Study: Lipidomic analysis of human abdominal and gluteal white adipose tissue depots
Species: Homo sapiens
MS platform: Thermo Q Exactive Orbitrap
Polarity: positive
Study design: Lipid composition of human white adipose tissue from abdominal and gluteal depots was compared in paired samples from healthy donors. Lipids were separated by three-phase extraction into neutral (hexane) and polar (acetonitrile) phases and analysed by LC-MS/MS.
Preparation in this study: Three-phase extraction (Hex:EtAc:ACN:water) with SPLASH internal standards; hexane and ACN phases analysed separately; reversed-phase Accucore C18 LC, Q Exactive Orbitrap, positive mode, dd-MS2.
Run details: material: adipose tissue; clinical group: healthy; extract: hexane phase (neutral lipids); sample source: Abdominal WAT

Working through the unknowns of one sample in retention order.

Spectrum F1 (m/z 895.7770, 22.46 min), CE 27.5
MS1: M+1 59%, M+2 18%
67.0551:39 <C5H7+>
69.0707:42 <C5H9+>
71.0863:70 <C5H11+>
81.0706:78 <C6H9+>
83.0862:63 <C6H11+>
85.1018:68 <C6H13+>
95.0861:99 <C7H11+>
97.1018:52 <C7H13+>
109.1017:61 <C8H13+>
121.1016:36
123.1172:31
135.1171:32
589.5203:49
591.5357:74
593.5516:50
603.5356:70
611.5018:85 <C38H68NaO4+>
613.5175:76 <C38H70NaO4+>
615.5333:51 <C38H72NaO4+>
625.5175:94 <C39H70NaO4+>
639.5329:44
895.7738:999 <C56H104NaO6+ (precursor)>
Interpretation: Likely formula C56H104O6 ([M+Na]+, ion C56H104NaO6+). Likely class: Glycerolipids. A better scan would help confirm this.

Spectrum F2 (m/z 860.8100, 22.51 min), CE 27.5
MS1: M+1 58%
67.0551:230 <C5H7+>
69.0707:320 <C5H9+>
71.0864:999 <C5H11+>
81.0706:398 <C6H9+>
83.0863:384 <C6H11+>
85.1019:708 <C6H13+>
95.0862:421 <C7H11+>
97.1018:352 <C7H13+>
99.0810:119 <C6H11O+>
99.1175:106 <C7H15+>
109.1017:295 <C8H13+>
111.1173:164 <C8H15+>
121.1016:202
123.1172:158
135.1172:243
149.1327:105
265.2531:207 <C18H33O+>
563.5420:123 <C37H71O3+>
575.5045:103 <C37H67O4+>
577.5201:209 <C37H69O4+>
601.5201:108
603.5356:520 <C39H71O4+>
Interpretation: Likely formula C55H102O5 ([M+NH4]+, ion C55H106NO5+). Likely class: Glycerolipids.

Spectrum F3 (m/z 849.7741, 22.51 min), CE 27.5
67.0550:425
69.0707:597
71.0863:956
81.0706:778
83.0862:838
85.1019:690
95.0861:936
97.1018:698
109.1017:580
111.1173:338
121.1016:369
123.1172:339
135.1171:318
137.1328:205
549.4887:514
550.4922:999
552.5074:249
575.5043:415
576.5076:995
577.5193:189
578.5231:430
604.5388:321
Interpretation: The ion is C53H102NO6+. Likely class: Glycerolipids. The selected precursor is its M+1 isotope peak.

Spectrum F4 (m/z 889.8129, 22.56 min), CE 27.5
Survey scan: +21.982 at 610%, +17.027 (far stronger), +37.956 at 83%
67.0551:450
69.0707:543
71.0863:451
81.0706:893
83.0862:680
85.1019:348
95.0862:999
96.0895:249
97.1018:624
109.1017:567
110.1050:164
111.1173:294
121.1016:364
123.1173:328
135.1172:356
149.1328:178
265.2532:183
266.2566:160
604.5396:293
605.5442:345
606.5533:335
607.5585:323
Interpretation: Tentative composition C57H107O6+.

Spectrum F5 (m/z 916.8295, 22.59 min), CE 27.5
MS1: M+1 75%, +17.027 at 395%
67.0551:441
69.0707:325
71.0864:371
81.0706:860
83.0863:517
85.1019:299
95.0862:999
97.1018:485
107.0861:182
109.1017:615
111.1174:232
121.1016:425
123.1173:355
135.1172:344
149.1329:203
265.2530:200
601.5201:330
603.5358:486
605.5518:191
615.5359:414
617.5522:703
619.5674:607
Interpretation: Tentative composition C58H108NO6+.

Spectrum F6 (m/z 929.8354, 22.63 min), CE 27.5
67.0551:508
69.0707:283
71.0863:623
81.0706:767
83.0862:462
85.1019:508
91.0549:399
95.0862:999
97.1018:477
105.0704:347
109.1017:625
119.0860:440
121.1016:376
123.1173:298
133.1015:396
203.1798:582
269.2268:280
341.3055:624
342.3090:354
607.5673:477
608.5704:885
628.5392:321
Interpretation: Tentative composition C59H110NO6+.

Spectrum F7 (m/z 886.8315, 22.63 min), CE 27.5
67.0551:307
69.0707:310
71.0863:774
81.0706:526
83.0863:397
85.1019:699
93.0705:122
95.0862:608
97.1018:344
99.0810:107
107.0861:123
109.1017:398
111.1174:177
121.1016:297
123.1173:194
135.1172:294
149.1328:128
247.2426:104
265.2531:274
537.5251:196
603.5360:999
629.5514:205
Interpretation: Small ions: 111.1174 C8H15+, 109.1017 C8H13+, 107.0861 C8H11+, 99.0810 C6H11O+, 97.1018 C7H13+, 95.0862 C7H11+, 93.0705 C7H9+, 85.1019 C6H13+, 83.0863 C6H11+, 81.0706 C6H9+, 71.0863 C5H11+, 69.0707 C5H9+, 67.0551 C5H7+. Formula: undetermined. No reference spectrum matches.

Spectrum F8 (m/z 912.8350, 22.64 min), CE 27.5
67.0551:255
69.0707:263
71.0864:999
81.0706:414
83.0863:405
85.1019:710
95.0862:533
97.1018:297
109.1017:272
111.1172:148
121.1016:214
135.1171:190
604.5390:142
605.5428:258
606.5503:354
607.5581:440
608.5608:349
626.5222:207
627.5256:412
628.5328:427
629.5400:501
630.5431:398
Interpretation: Small ions: 111.1172 C8H15+, 109.1017 C8H13+, 97.1018 C7H13+, 95.0862 C7H11+, 85.1019 C6H13+, 83.0863 C6H11+, 81.0706 C6H9+, 71.0864 C5H11+, 69.0707 C5H9+, 67.0551 C5H7+. Formula: undetermined. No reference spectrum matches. The spectrum may be mixed.

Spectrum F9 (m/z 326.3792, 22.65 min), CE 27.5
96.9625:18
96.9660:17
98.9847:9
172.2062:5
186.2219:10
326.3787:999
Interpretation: Tentative composition C22H48N+.

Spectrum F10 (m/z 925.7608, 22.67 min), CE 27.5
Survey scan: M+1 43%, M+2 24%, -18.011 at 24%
67.0551:175 <C5H7+>
69.0707:239 <C5H9+>
71.0863:311 <C5H11+>
81.0706:510 <C6H9+>
83.0862:315 <C6H11+>
85.1019:179 <C6H13+>
87.1096:158
87.9921:148
91.0550:175 <C7H7+>
93.0706:166 <C7H9+>
95.0862:426 <C7H11+>
96.9630:999
96.9664:232
97.1017:149 <C7H13+>
109.1018:270 <C8H13+>
119.0862:172 <C9H11+>
121.1017:329
123.1179:153
135.1174:236
321.2414:179
339.2919:154 <C21H39O3+>
605.5442:151 <C41H74K+>
Interpretation: The ion is C57H106KO6+. Another ion of the same compound would help confirm this.

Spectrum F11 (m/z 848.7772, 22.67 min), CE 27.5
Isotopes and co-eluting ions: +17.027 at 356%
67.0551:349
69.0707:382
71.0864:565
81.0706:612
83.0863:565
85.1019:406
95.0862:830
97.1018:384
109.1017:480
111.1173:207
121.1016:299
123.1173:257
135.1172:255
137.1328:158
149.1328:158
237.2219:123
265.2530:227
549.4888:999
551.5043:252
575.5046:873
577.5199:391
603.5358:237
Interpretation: Small ions: 137.1328 C10H17+, 111.1173 C8H15+, 109.1017 C8H13+, 97.1018 C7H13+, 95.0862 C7H11+, 85.1019 C6H13+, 83.0863 C6H11+, 81.0706 C6H9+, 71.0864 C5H11+, 69.0707 C5H9+, 67.0551 C5H7+. Formula: undetermined. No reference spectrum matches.

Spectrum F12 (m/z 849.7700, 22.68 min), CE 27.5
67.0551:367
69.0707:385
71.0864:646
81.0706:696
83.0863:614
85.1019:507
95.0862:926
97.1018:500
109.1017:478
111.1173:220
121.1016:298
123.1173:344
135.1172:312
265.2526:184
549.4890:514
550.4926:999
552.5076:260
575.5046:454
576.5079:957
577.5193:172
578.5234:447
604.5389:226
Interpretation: Small ions: 111.1173 C8H15+, 109.1017 C8H13+, 97.1018 C7H13+, 95.0862 C7H11+, 85.1019 C6H13+, 83.0863 C6H11+, 81.0706 C6H9+, 71.0864 C5H11+, 69.0707 C5H9+, 67.0551 C5H7+. Formula: undetermined. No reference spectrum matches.

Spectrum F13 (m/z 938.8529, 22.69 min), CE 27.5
67.0551:134 <C5H7+>
69.0707:144 <C5H9+>
71.0863:999 <C5H11+>
81.0706:190 <C6H9+>
83.0863:137 <C6H11+>
85.1019:818 <C6H13+>
91.0548:66 <C7H7+>
93.0706:63 <C7H9+>
95.0861:206 <C7H11+>
96.9639:122
97.1018:162 <C7H13+>
99.0811:84 <C6H11O+>
99.1175:125 <C7H15+>
109.1016:114 <C8H13+>
113.1329:64 <C8H17+>
121.1015:98
135.1171:108
145.1015:69 <C11H13+>
201.1644:90 <C15H21+>
313.2527:106
591.5718:222 <C39H75O3+>
651.5356:76
Interpretation: Tentative composition C61H112NO5+. Another ion of the same compound would help confirm this.

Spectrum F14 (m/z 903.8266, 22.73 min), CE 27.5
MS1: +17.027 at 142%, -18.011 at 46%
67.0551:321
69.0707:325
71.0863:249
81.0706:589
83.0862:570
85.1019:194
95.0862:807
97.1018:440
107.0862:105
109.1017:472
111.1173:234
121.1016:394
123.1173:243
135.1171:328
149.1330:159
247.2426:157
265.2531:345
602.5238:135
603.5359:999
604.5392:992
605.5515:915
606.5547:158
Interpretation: Small ions: 111.1173 C8H15+, 109.1017 C8H13+, 107.0862 C8H11+, 97.1018 C7H13+, 95.0862 C7H11+, 85.1019 C6H13+, 83.0862 C6H11+, 81.0706 C6H9+, 71.0863 C5H11+, 69.0707 C5H9+, 67.0551 C5H7+. Formula: undetermined. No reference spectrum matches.

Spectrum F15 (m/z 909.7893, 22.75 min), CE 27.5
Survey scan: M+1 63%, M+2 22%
67.0547:33 <C5H7+>
69.0703:42 <C5H9+>
71.0860:34 <C5H11+>
81.0706:63 <C6H9+>
83.0862:58 <C6H11+>
85.1019:26 <C6H13+>
95.0861:82 <C7H11+>
97.1018:52 <C7H13+>
101.0876:53
109.1017:54 <C8H13+>
111.1173:29 <C8H15+>
121.1016:36
123.1172:26
135.1171:33
149.1328:18
265.2530:44 <C18H33O+>
603.5358:120
605.5513:215
608.5598:19
625.5176:159 <C39H70NaO4+>
627.5333:236 <C39H72NaO4+>
909.7899:999 <C57H106NaO6+ (precursor)>
Interpretation: Likely formula C57H106O6 ([M+Na]+, ion C57H106NaO6+).

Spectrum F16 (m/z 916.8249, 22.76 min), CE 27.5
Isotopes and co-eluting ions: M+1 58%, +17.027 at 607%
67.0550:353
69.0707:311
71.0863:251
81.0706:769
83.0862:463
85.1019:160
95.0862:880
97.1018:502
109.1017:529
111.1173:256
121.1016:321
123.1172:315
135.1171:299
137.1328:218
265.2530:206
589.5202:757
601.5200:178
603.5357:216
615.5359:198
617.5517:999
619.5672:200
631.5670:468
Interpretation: Small ions: 137.1328 C10H17+, 111.1173 C8H15+, 109.1017 C8H13+, 97.1018 C7H13+, 95.0862 C7H11+, 85.1019 C6H13+, 83.0862 C6H11+, 81.0706 C6H9+, 71.0863 C5H11+, 69.0707 C5H9+, 67.0550 C5H7+. Formula: undetermined. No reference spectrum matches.

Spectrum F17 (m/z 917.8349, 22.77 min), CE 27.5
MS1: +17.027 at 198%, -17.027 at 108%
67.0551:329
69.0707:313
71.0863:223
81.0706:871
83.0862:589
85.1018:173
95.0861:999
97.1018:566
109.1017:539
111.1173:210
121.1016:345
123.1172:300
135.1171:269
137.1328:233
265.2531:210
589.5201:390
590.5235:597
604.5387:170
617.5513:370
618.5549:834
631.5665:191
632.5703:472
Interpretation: Tentative composition C58H110NO6+.

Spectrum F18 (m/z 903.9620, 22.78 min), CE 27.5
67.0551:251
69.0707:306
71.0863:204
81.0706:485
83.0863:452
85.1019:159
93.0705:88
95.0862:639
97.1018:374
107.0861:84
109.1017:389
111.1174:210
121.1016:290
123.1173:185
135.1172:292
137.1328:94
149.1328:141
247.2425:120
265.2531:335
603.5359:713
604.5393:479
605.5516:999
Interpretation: Small ions: 137.1328 C10H17+, 111.1174 C8H15+, 109.1017 C8H13+, 107.0861 C8H11+, 97.1018 C7H13+, 95.0862 C7H11+, 93.0705 C7H9+, 85.1019 C6H13+, 83.0863 C6H11+, 81.0706 C6H9+, 71.0863 C5H11+, 69.0707 C5H9+, 67.0551 C5H7+. Formula: undetermined. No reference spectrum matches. The spectrum may be mixed.

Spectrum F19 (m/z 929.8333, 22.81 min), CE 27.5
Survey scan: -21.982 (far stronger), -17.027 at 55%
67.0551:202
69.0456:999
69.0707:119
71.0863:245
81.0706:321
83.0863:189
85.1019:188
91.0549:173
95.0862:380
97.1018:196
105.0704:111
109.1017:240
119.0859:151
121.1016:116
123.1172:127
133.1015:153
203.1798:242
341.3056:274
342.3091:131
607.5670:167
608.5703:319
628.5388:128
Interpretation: The ion is C59H110NO6+. Likely class: Glycerolipids. The selected precursor is its M+1 isotope peak.

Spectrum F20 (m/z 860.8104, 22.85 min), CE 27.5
67.0551:245 <C5H7+>
69.0707:297 <C5H9+>
71.0863:130 <C5H11+>
81.0706:361 <C6H9+>
83.0863:397 <C6H11+>
85.1019:89 <C6H13+>
93.0705:85 <C7H9+>
95.0861:449 <C7H11+>
97.1018:300 <C7H13+>
107.0860:85 <C8H11+>
109.1017:273 <C8H13+>
111.1173:170 <C8H15+>
121.1016:293
123.1172:117
135.1171:289
149.1328:142
240.2689:165 <C16H34N+>
247.2424:99 <C18H31+>
265.2530:306 <C18H33O+>
575.5044:239 <C37H67O4+>
577.5201:194 <C37H69O4+>
603.5358:999 <C39H71O4+>
Interpretation: Likely formula C55H102O5 ([M+NH4]+, ion C55H106NO5+).

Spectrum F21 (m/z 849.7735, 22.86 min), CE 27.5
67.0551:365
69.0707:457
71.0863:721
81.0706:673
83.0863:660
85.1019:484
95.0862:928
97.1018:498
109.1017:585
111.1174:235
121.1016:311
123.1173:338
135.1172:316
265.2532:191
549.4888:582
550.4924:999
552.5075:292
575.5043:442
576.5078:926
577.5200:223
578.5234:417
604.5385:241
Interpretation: The ion is C53H102NO6+. Likely class: Glycerolipids. The selected precursor is its M+1 isotope peak.

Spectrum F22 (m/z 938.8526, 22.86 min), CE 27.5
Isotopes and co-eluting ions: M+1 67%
67.0551:100 <C5H7+>
69.0707:98 <C5H9+>
71.0863:999 <C5H11+>
81.0706:138 <C6H9+>
83.0863:107 <C6H11+>
85.1019:784 <C6H13+>
93.0705:71 <C7H9+>
95.0862:169 <C7H11+>
96.9636:70
97.1018:84 <C7H13+>
99.0811:99 <C6H11O+>
99.1174:140 <C7H15+>
109.1018:116 <C8H13+>
113.1330:65 <C8H17+>
121.1017:83
131.0860:80 <C10H11+>
135.1172:80
201.1644:62 <C15H21+>
313.2530:71 <C22H33O+>
591.5723:214 <C39H75O3+>
639.5725:85 <C43H75O3+>
651.5357:85
Interpretation: Tentative composition C61H112NO5+. Another ion of the same compound would help confirm this.
